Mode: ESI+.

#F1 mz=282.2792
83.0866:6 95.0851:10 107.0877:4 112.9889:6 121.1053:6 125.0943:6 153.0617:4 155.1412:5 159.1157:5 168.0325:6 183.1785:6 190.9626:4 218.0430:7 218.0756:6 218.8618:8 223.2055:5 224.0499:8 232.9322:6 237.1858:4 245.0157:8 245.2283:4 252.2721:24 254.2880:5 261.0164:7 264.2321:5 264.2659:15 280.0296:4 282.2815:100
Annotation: Best ion formula, uncertain: C18H36NO+. Eluted at 5.4 min.

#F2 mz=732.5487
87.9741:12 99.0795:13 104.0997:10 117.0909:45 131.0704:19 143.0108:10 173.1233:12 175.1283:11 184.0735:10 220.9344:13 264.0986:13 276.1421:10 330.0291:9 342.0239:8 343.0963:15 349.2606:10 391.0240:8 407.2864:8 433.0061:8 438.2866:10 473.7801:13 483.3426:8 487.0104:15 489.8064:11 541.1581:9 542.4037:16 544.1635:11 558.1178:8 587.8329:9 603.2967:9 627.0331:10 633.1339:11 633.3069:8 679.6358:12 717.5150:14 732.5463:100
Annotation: Best ion formula, uncertain: C36H78NO13+. This scan alone may not settle the call. Eluted at 5.4 min.

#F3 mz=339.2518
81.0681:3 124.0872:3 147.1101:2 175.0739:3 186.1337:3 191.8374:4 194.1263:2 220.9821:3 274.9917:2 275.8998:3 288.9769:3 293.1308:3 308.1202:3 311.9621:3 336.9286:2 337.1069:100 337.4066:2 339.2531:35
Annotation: Best ion formula, uncertain: C18H36NaO4+. This scan alone may not settle the call. Some main peaks are unassigned, so the spectrum may be mixed. Eluted at 5.5 min.

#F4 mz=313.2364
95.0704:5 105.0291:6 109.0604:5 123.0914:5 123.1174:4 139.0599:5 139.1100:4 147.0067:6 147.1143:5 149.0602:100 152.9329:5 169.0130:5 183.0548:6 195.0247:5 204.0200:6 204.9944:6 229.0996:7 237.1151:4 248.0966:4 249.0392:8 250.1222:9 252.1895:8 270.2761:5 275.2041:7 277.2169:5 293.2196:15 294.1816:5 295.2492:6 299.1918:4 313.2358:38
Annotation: Best ion formula, uncertain: C18H33O4+. This scan alone may not settle the call. Eluted at 5.5 min.
Peak formulas, by exact mass: 313.2358 C18H33O4+ precursor; 277.2169 C18H29O2+ (loss of 2 H2O); 149.0602 C9H9O2+ (loss of C9H24O2); 123.1174 C9H15+ (loss of C9H18O4)

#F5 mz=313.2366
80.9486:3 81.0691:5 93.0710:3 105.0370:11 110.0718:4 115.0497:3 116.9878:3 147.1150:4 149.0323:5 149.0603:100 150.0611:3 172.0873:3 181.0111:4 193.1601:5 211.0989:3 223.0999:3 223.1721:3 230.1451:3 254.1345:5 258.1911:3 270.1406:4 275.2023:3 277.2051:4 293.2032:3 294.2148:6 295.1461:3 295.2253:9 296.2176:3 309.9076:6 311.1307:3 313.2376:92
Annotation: Best ion formula, uncertain: C18H33O4+. This scan alone may not settle the call. Eluted at 5.5 min.
Peak formulas, by exact mass: 313.2376 C18H33O4+ precursor; 295.2253 C18H31O3+ (loss of H2O); 193.1601 C13H21O+ (loss of C5H12O3); 149.0603 C9H9O2+ (loss of C9H24O2); 81.0691 C6H9+

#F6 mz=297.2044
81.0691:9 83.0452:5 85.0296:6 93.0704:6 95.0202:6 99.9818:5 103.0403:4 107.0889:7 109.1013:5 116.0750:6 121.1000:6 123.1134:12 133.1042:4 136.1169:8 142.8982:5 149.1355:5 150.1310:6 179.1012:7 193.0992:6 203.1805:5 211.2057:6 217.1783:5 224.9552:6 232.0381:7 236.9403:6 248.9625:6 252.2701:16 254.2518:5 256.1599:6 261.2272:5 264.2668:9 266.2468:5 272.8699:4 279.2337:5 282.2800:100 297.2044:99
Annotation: Composition C15H30NaO4+; not identified further. Another ion of the same compound would help confirm this. Eluted at 5.6 min.

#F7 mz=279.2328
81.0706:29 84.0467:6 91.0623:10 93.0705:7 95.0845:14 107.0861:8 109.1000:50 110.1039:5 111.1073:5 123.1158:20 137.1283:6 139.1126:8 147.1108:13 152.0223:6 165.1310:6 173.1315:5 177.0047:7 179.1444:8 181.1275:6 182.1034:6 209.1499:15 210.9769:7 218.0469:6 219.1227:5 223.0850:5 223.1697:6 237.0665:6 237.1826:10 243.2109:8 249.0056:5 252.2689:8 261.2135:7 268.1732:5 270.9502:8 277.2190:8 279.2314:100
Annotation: Best ion formula, uncertain: C18H31O2+. Eluted at 5.6 min.

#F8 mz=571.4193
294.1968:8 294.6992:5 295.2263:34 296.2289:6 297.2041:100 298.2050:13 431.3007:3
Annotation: Best ion formula, uncertain: C30H60NaO8+. This scan alone may not settle the call. Eluted at 5.7 min.

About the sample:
Sample origin: Homo sapiens
MS platform: impact
Study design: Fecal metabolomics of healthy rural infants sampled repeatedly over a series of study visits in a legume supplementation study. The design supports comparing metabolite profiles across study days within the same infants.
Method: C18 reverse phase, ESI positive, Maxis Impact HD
Time: day 2
Material: feces
Extract: ethanol-water (9:1)
Clinical group: healthy
Data set: Malawi Legume Study
